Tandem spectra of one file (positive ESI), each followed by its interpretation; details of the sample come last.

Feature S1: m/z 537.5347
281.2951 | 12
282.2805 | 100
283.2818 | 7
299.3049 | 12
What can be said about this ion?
Tentatively N-[2-(hexadecanoylamino)ethyl]hexadecanamide, CCCCCCCCCCCCCCCC(=O)NCCNC(=O)CCCCCCCCCCCCCCC or a related isomer (C34H68N2O2, [M+H]+). Likely class: Fatty Acyls. Estimated probability 0.69. tR 10.0 min.
Ranked candidates for C34H68N2O2 [M+H]+: N-[2-(hexadecanoylamino)ethyl]hexadecanamide, CCCCCCCCCCCCCCCC(=O)NCCNC(=O)CCCCCCCCCCCCCCC, p=69%; none of these, p=31%
Fragment ions: 281.2951 C18H37N2+; 282.2805 C18H36NO+; 299.3049 C18H39N2O+

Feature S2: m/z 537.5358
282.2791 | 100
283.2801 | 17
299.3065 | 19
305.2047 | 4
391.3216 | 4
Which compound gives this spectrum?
Tentatively N-[2-(hexadecanoylamino)ethyl]hexadecanamide, CCCCCCCCCCCCCCCC(=O)NCCNC(=O)CCCCCCCCCCCCCCC or a related isomer (C34H68N2O2, [M+H]+). Estimated probability 0.51. tR 9.9 min.
Ranked candidates for C34H68N2O2 [M+H]+: N-[2-(hexadecanoylamino)ethyl]hexadecanamide, CCCCCCCCCCCCCCCC(=O)NCCNC(=O)CCCCCCCCCCCCCCC, p=37%; none of these, p=63%
Fragment ions: 282.2791 C18H36NO+; 299.3065 C18H39N2O+

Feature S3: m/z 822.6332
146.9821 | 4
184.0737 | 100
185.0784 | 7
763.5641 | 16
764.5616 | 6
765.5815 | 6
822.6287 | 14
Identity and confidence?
Probably PC O-40:5, C48H88NO7P, as [M+H]+. A better scan would help confirm this. Estimated probability 0.72. tR 10.3 min.
Fragment ions: 763.5641 C45H80O7P+ loss of C3H9N; 764.5616 C44H79NO7P+ loss of C4H10; 765.5815 C45H82O7P+ loss of C3H7N; 822.6287 precursor

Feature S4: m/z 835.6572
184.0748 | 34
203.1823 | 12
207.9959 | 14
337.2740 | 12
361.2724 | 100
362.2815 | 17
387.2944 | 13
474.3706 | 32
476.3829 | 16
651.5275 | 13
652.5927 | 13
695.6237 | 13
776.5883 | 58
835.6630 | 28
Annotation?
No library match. Formula: undetermined. Losses from the precursor: C3H9N to 776.5883. tR 10.1 min.

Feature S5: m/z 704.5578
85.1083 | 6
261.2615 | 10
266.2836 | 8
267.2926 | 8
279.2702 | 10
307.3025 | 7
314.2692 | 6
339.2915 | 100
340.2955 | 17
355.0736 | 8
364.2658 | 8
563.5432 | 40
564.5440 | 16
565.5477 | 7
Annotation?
Tentative composition C39H79NO7P+. Estimated probability 0.74. tR 10.4 min.
Fragment ions: 266.2836 C18H36N+; 314.2692 C18H36NO3+; 563.5432 C37H71O3+ loss of C2H8NO4P

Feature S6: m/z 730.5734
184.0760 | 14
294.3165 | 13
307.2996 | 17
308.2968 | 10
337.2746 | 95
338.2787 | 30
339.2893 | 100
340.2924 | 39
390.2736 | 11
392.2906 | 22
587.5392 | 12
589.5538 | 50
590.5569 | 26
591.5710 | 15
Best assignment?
The ion is C41H81NO7P+. Likely class: Glycerophospholipids. A better scan would help confirm this. Estimated probability 0.94. tR 9.7 min.
Fragment ions: 294.3165 C20H40N+; 307.2996 C21H39O+; 308.2968 C20H38NO+; 337.2746 C21H37O3+; 339.2893 C21H39O3+; 390.2736 C20H41NO4P+; 587.5392 C39H71O3+ loss of C2H10NO4P; 589.5538 C39H73O3+ loss of C2H8NO4P; 590.5569 C35H77NO3P+ loss of C6H4O4; 591.5710 C39H75O3+ loss of C2H6NO4P

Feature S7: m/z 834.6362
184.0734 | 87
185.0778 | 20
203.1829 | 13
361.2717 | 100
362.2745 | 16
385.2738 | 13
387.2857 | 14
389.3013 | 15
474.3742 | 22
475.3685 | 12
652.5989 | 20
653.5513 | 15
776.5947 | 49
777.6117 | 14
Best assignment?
Tentative composition C49H89NO7P+. Likely class: Glycerophospholipids. Estimated probability 0.57. tR 9.9 min.
Fragment ions: 361.2717 C23H37O3+; 387.2857 C25H39O3+; 389.3013 C25H41O3+; 652.5989 C44H78NO2+ loss of C5H11O5P; 776.5947 C46H83NO6P+ loss of C3H6O; 777.6117 C47H86O6P+ loss of C2H3NO

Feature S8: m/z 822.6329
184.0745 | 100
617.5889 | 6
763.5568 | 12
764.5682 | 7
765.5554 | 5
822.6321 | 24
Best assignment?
Tentatively the lipid PC O-40:5 (C48H88NO7P, [M+H]+). Estimated probability 0.57. tR 10.3 min.
Fragment ions: 617.5889 C41H77O3+; 763.5568 C45H80O7P+ loss of C3H9N; 822.6321 precursor

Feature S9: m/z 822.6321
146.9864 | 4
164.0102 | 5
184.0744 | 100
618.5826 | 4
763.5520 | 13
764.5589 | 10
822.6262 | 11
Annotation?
Tentatively the lipid PC O-40:5 (C48H88NO7P, [M+H]+). Estimated probability 0.57. tR 10.4 min.
Fragment ions: 164.0102 C4H7NO4P+; 618.5826 C40H76NO3+; 764.5589 C44H79NO7P+ loss of C4H10; 822.6262 precursor

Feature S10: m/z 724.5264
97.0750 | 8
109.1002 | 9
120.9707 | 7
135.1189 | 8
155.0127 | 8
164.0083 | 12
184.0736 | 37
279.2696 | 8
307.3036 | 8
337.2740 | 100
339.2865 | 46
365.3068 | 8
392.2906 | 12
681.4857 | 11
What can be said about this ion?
The ion is C41H75NO7P+. Likely class: Glycerophospholipids. A better scan would help confirm this. Estimated probability 0.97. tR 9.5 min.
Fragment ions: 109.1002 C8H13+; 279.2696 C19H35O+; 337.2740 C21H37O3+; 339.2865 C21H39O3+; 681.4857 C39H70O7P+ loss of C2H5N

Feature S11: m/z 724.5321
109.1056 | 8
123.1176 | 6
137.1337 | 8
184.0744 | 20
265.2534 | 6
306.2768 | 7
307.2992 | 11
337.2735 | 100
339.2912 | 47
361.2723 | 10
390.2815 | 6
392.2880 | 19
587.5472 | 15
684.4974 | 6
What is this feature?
Tentative composition C41H75NO7P+. Likely class: Glycerophospholipids. A better scan would help confirm this. Estimated probability 0.87. tR 9.5 min.
Fragment ions: 123.1176 C9H15+; 265.2534 C18H33O+; 306.2768 C20H36NO+; 307.2992 C21H39O+; 337.2735 C21H37O3+; 361.2723 C23H37O3+; 392.2880 C20H43NO4P+; 684.4974 C38H71NO7P+ loss of C3H4

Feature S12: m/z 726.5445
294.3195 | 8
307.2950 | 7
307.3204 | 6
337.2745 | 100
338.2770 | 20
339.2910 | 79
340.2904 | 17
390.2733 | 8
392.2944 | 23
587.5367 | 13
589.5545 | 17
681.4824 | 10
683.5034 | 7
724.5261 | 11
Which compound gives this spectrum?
Likely formula C41H76NO7P ([M+H]+, ion C41H77NO7P+). Likely class: Glycerophospholipids. Estimated probability 0.98. tR 10.2 min.
Fragment ions: 337.2745 C21H37O3+; 390.2733 C20H41NO4P+; 587.5367 C39H71O3+ loss of C2H6NO4P; 589.5545 C39H73O3+ loss of C2H4NO4P; 681.4824 C39H70O7P+ loss of C2H7N; 683.5034 C39H72O7P+ loss of C2H5N

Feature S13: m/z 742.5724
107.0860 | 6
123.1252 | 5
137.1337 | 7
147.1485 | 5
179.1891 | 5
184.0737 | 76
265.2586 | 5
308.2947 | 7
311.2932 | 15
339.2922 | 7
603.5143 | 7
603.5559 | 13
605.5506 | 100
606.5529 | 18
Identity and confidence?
Tentative composition C42H81NO7P+. tR 9.4 min.
Fragment ions: 107.0860 C8H11+; 308.2947 C20H38NO+; 311.2932 C20H39O2+; 605.5506 C39H73O4+ loss of C3H8NO3P

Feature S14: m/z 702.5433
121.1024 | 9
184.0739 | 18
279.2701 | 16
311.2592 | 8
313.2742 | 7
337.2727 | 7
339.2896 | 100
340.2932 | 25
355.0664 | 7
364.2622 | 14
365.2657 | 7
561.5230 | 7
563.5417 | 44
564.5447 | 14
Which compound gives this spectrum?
The ion is C39H77NO7P+. Likely class: Glycerophospholipids. A better scan would help confirm this. Estimated probability 0.96. tR 9.9 min.
Fragment ions: 279.2701 C19H35O+; 311.2592 C19H35O3+; 313.2742 C19H37O3+; 337.2727 C21H37O3+; 339.2896 C21H39O3+; 561.5230 C37H69O3+ loss of C2H8NO4P; 563.5417 C37H71O3+ loss of C2H6NO4P

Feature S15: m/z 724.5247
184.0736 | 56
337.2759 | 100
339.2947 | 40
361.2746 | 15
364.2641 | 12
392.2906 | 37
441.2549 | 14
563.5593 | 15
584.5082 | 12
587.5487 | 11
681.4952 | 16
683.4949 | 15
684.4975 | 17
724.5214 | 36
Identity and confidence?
Tentative composition C41H75NO7P+. Likely class: Glycerophospholipids. Estimated probability 0.89. tR 10.1 min.
Fragment ions: 361.2746 C23H37O3+; 364.2641 C25H34NO+; 683.4949 C39H72O7P+ loss of C2H3N; 684.4975 C38H71NO7P+ loss of C3H4; 724.5214 precursor

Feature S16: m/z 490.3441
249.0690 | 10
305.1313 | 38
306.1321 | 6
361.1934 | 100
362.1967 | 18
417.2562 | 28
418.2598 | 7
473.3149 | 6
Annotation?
Tentative composition C29H49NO3P+. A better scan would help confirm this. Estimated probability 0.77. tR 9.8 min.
Ranked candidates for C29H45O3P [M+NH4]+: bis(2,4-ditert-butylphenyl) methyl phosphite, COP(Oc1ccc(C(C)(C)C)cc1C(C)(C)C)Oc1ccc(C(C)(C)C)cc1C(C)(C)C, p=29%; CC(C)(C)c1ccc(OP(C)(=O)Oc2ccc(C(C)(C)C)cc2C(C)(C)C)c(C(C)(C)C)c1, p=8%; none of these, p=63%
Fragment ions: 305.1313 C17H22O3P+ loss of C12H27N; 361.1934 C21H30O3P+ loss of C8H19N; 417.2562 C25H38O3P+ loss of C4H11N; 473.3149 C29H46O3P+ loss of NH3

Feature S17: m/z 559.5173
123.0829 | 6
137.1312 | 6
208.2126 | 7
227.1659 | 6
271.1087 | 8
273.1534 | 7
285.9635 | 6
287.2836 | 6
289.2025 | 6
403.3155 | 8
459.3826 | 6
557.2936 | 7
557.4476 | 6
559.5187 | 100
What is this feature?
The ion is C34H68N2NaO2+. Another ion of the same compound would help confirm this. tR 9.9 min.

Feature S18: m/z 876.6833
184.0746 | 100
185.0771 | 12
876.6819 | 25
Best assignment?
Likely formula C52H94NO7P ([M+H]+, ion C52H95NO7P+). Estimated probability 0.84. tR 10.1 min.

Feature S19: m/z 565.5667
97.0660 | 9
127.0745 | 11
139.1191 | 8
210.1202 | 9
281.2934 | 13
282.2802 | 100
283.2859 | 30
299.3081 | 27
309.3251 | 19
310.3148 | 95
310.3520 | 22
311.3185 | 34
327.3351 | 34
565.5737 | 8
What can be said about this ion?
[M+H]+ of C36H72N2O2; probably N-[2-(hexadecanoylamino)ethyl]octadecanamide, CCCCCCCCCCCCCCCCCC(=O)NCCNC(=O)CCCCCCCCCCCCCCC or a near isomer. Likely class: Fatty Acyls. A better scan would help confirm this. Estimated probability 0.74. tR 9.8 min.
Ranked candidates for C36H72N2O2 [M+H]+: N-[2-(hexadecanoylamino)ethyl]octadecanamide, CCCCCCCCCCCCCCCCCC(=O)NCCNC(=O)CCCCCCCCCCCCCCC, p=74%; none of these, p=26%
Fragment ions: 97.0660 C6H9O+; 127.0745 C7H11O2+; 281.2934 C18H37N2+; 282.2802 C18H36NO+; 309.3251 C20H41N2+; 327.3351 C20H43N2O+

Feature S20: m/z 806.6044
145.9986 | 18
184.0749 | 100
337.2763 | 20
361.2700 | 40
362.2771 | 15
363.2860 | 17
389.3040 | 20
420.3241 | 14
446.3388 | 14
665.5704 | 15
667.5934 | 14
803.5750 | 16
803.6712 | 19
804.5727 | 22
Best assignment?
Tentative composition C47H85NO7P+. Estimated probability 0.57. tR 10.4 min.
Fragment ions: 145.9986 C4H5NO3P+; 361.2700 C23H37O3+; 363.2860 C23H39O3+; 389.3040 C25H41O3+; 446.3388 C24H49NO4P+

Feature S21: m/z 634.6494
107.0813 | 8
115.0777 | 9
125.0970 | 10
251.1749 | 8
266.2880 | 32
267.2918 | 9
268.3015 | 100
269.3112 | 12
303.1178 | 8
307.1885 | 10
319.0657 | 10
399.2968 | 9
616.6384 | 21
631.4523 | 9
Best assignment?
Tentative composition C42H84NO2+. Estimated probability 0.80. tR 10.4 min.
Fragment ions: 125.0970 C8H13O+; 268.3015 C18H38N+; 616.6384 C42H82NO+ loss of H2O

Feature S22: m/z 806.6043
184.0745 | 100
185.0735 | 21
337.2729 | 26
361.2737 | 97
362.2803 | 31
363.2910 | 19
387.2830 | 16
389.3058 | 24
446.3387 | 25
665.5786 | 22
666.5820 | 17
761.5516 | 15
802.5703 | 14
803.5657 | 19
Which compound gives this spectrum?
Tentative composition C47H85NO7P+. Likely class: Glycerophospholipids. Estimated probability 0.81. tR 9.9 min.
Fragment ions: 337.2729 C21H37O3+; 361.2737 C23H37O3+; 389.3058 C25H41O3+; 446.3387 C24H49NO4P+; 761.5516 C45H78O7P+ loss of C2H7N

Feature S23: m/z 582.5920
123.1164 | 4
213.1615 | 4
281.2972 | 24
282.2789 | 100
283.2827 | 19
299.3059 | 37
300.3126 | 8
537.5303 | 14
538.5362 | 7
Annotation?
Tentatively N-[2-(hexadecanoylamino)ethyl]octadecanamide, CCCCCCCCCCCCCCCCCC(=O)NCCNC(=O)CCCCCCCCCCCCCCC or a related isomer (C36H72N2O2, [M+NH4]+). Estimated probability 0.69. tR 10.1 min.
Ranked candidates for C36H72N2O2 [M+NH4]+: N-[2-(hexadecanoylamino)ethyl]octadecanamide, CCCCCCCCCCCCCCCCCC(=O)NCCNC(=O)CCCCCCCCCCCCCCC, p=69%; none of these, p=31%
Fragment ions: 123.1164 C9H15+; 213.1615 C16H21+; 282.2789 C18H36NO+; 299.3059 C18H39N2O+; 537.5303 C34H69N2O2+ loss of C2H7N

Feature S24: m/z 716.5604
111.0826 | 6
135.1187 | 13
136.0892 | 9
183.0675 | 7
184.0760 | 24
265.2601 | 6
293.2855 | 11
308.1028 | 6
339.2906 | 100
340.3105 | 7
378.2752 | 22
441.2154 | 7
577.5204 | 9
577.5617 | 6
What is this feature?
Tentative composition C40H79NO7P+. Likely class: Glycerophospholipids. Estimated probability 0.86. tR 10.0 min.
Fragment ions: 293.2855 C20H37O+; 339.2906 C21H39O3+; 577.5204 C37H69O4+ loss of C3H10NO3P

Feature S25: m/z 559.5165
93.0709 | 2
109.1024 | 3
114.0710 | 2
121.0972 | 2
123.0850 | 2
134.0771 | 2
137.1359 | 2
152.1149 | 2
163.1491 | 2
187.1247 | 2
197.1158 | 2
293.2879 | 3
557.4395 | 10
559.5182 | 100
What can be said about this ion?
The ion is C34H68N2NaO2+. Another ion of the same compound would help confirm this. tR 10.0 min.

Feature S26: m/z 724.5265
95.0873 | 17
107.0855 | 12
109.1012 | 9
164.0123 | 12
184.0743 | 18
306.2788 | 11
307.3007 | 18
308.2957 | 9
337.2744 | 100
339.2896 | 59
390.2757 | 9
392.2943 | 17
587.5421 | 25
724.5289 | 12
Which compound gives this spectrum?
The ion is C41H75NO7P+. A better scan would help confirm this. Estimated probability 0.96. tR 9.5 min.
Fragment ions: 107.0855 C8H11+; 109.1012 C8H13+; 306.2788 C20H36NO+; 307.3007 C21H39O+; 308.2957 C20H38NO+; 337.2744 C21H37O3+; 339.2896 C21H39O3+; 587.5421 C39H71O3+ loss of C2H4NO4P; 724.5289 precursor

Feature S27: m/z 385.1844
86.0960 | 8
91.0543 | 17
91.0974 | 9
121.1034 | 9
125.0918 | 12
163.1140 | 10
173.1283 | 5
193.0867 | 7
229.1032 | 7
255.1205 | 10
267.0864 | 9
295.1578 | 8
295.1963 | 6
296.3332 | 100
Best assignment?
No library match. Formula: undetermined. Low-mass fragments fit 91.0543 C7H7+, 86.0960 C5H12N+. Often a marker: 91.0543 (benzyl or tropylium); isomers are possible. tR 9.9 min.

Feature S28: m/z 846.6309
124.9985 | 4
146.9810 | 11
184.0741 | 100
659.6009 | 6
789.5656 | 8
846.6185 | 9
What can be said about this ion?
Tentatively the lipid PC O-42:7 (C50H88NO7P, [M+H]+). A better scan would help confirm this. Estimated probability 0.67. tR 9.4 min.
Fragment ions: 124.9985 C2H6O4P+; 659.6009 C43H79O4+ loss of C7H10NO3P

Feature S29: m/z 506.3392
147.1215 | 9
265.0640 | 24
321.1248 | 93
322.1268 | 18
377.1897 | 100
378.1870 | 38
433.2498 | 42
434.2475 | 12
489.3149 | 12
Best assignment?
[M+NH4]+ of C29H45O4P; best candidate, uncertain: bis(2,4-ditert-butylphenyl) methyl phosphate, COP(=O)(Oc1ccc(C(C)(C)C)cc1C(C)(C)C)Oc1ccc(C(C)(C)C)cc1C(C)(C)C. Estimated probability 0.60. tR 9.9 min.
Ranked candidates for C29H45O4P [M+NH4]+: bis(2,4-ditert-butylphenyl) methyl phosphate, COP(=O)(Oc1ccc(C(C)(C)C)cc1C(C)(C)C)Oc1ccc(C(C)(C)C)cc1C(C)(C)C, p=60%; none of these, p=40%
Fragment ions: 321.1248 C17H22O4P+ loss of C12H27N; 377.1897 C21H30O4P+ loss of C8H19N; 433.2498 C25H38O4P+ loss of C4H11N; 434.2475 C24H37NO4P+ loss of C5H12; 489.3149 C29H46O4P+ loss of NH3

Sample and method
Organism: Homo sapiens
MS platform: maXis
Sample: blank injection
Study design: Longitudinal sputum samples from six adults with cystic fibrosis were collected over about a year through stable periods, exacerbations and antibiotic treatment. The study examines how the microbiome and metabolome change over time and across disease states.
Extract: ethyl acetate and methanol
Material: sputum
Clinical group: cystic fibrosis
Method: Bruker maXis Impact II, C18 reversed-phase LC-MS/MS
Project: Longitudinal CF Sputum Samples
